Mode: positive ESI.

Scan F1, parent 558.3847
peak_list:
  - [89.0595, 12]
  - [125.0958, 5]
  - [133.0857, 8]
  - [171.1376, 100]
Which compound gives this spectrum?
Tentatively CCCCCCCC(=O)OCCOCCOCCOCCOCCOCCOCCOCCOCCO (C26H52O11, [M+NH4]+). Confidence 0.61. RT = 5.5 min.
Peak formulas, by exact mass: 89.0595 = C4H9O2+ | 125.0958 = C8H13O+ | 133.0857 = C6H13O3+ | 171.1376 = C10H19O2+
Possible structures for C26H52O11 [M+NH4]+ (probability): CCCCCCCC(=O)OCCOCCOCCOCCOCCOCCOCCOCCOCCO (0.61) | CCCCC(CC)C(=O)OCCOCCOCCOCCOCCOCCOCCOCCOCCO (0.04) | not listed (0.35)

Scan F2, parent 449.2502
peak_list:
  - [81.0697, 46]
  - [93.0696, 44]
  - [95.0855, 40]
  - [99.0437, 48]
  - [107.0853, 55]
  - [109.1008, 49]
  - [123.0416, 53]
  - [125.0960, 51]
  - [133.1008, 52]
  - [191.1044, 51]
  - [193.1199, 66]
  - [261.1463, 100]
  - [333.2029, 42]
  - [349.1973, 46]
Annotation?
Likely formula C23H38O7 ([M+Na]+, ion C23H38NaO7+). This scan alone may not settle the call. Confidence 0.74. RT = 5.5 min.
Peak formulas, by exact mass: 81.0697 = C6H9+ | 93.0696 = C7H9+ | 95.0855 = C7H11+ | 99.0437 = C5H7O2+ | 107.0853 = C8H11+ | 109.1008 = C8H13+ | 123.0416 = C5H8NaO2+ | 125.0960 = C8H13O+ | 133.1008 = C10H13+ | 191.1044 = C10H16NaO2+ | 193.1199 = C10H18NaO2+ | 261.1463 = C14H22NaO3+ | 333.2029 = C18H30NaO4+ | 349.1973 = C18H30NaO5+

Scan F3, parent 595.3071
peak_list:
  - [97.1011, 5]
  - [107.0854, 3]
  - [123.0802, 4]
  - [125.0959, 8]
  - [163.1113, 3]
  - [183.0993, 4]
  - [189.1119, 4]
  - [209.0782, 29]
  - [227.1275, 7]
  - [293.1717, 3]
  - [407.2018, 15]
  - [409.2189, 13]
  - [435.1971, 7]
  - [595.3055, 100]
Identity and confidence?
Likely formula C29H48O11 ([M+Na]+, ion C29H48NaO11+). This ion alone may not settle the call. Confidence 0.71. RT = 5.5 min.
Peak formulas, by exact mass: 97.1011 = C7H13+ | 107.0854 = C8H11+ | 123.0802 = C8H11O+ | 125.0959 = C8H13O+ | 163.1113 = C11H15O+ | 183.0993 = C8H16NaO3+ | 189.1119 = C9H17O4+ | 209.0782 = C9H14NaO4+ | 227.1275 = C12H19O4+ | 293.1717 = C15H26NaO4+ | 409.2189 = C20H34NaO7+ | 435.1971 = C21H32NaO8+ | 595.3055 = C29H48NaO11+ (precursor)

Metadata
Source given for the study: built environment
Acquired on: Q Exactive
Study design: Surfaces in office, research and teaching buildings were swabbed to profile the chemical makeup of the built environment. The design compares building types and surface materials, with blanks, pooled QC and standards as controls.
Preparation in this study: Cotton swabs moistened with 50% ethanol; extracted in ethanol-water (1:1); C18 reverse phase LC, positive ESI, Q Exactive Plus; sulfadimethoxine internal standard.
Sample metadata: setting: office building; method: C18 positive ESI Q Exactive Plus; extract: 50% ethanol; material: cloth surface swab; surface location: floor_by_exit
Data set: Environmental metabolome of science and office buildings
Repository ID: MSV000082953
